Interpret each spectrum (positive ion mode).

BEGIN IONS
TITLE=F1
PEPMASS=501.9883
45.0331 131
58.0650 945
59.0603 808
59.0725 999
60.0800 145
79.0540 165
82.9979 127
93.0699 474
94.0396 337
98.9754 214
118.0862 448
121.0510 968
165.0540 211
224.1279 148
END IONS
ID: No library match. No confident formula. Fragments with one fitting formula: 118.0862 C5H12NO2+, 94.0396 C4H4N3+, 93.0699 C7H9+, 79.0540 C6H7+, 59.0603 C2H7N2+, 58.0650 C3H8N+, 45.0331 C2H5O+. Elutes at 2.8 min.

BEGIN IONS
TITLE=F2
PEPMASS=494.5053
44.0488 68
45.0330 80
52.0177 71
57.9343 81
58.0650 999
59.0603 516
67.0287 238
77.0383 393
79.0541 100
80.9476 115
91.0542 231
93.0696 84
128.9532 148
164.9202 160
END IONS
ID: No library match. Formula candidates: C31H64N3O+ (58% of fragment height). Fragments with one fitting formula: 93.0696 C7H9+, 91.0542 C7H7+, 79.0541 C6H7+, 77.0383 C6H5+, 67.0287 C3H3N2+, 59.0603 C2H7N2+, 58.0650 C3H8N+. Elutes at 2.8 min.

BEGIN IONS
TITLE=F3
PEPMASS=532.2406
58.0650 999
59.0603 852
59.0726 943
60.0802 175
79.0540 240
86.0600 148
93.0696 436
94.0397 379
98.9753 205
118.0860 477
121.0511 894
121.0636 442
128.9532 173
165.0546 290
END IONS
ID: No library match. No confident formula. Fragments with one fitting formula: 118.0860 C5H12NO2+, 94.0397 C4H4N3+, 93.0696 C7H9+, 86.0600 C4H8NO+, 79.0540 C6H7+, 59.0603 C2H7N2+, 58.0650 C3H8N+. Elutes at 2.9 min.

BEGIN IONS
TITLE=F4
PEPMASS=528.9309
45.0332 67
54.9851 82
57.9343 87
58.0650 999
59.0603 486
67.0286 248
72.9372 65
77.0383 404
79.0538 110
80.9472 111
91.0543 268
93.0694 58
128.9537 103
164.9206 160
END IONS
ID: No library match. No confident formula. Fragments with one fitting formula: 91.0543 C7H7+, 77.0383 C6H5+, 59.0603 C2H7N2+, 58.0650 C3H8N+, 45.0332 C2H5O+. Elutes at 2.9 min.

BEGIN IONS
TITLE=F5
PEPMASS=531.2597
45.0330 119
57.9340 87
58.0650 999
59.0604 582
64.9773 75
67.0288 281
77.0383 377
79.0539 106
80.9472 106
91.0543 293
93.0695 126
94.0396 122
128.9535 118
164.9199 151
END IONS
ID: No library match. Formula candidates: C30H35N4O5+ (61% of fragment height). Fragments with one fitting formula: 94.0396 C4H4N3+, 91.0543 C7H7+, 79.0539 C6H7+, 77.0383 C6H5+, 67.0288 C3H3N2+, 59.0604 C2H7N2+, 58.0650 C3H8N+. Elutes at 2.9 min.

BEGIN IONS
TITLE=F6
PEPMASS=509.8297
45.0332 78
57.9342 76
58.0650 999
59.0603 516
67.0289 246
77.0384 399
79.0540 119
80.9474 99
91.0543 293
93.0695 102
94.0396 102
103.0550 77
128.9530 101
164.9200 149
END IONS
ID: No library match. No confident formula. Fragments with one fitting formula: 94.0396 C4H4N3+, 93.0695 C7H9+, 91.0543 C7H7+, 79.0540 C6H7+, 77.0384 C6H5+, 67.0289 C3H3N2+, 59.0603 C2H7N2+, 58.0650 C3H8N+, 45.0332 C2H5O+. Elutes at 2.9 min.

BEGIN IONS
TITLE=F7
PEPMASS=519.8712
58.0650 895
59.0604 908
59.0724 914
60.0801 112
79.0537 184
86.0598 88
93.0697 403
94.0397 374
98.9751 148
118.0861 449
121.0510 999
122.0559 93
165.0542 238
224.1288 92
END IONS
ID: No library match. No confident formula. Fragments with one fitting formula: 118.0861 C5H12NO2+, 94.0397 C4H4N3+, 93.0697 C7H9+, 86.0598 C4H8NO+, 59.0604 C2H7N2+, 58.0650 C3H8N+. Elutes at 2.9 min.

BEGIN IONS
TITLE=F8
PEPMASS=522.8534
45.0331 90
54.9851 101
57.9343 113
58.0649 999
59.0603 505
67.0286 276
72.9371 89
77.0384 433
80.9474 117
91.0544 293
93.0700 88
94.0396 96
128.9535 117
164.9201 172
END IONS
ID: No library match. No confident formula. Fragments with one fitting formula: 94.0396 C4H4N3+, 93.0700 C7H9+, 91.0544 C7H7+, 77.0384 C6H5+, 59.0603 C2H7N2+, 58.0649 C3H8N+, 45.0331 C2H5O+. Elutes at 2.9 min.

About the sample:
Source given for the study: Water
Preparation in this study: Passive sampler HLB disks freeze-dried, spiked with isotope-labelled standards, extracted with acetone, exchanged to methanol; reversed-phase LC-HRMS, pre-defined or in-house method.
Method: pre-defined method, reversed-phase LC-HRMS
Material: river water passive sampler extract
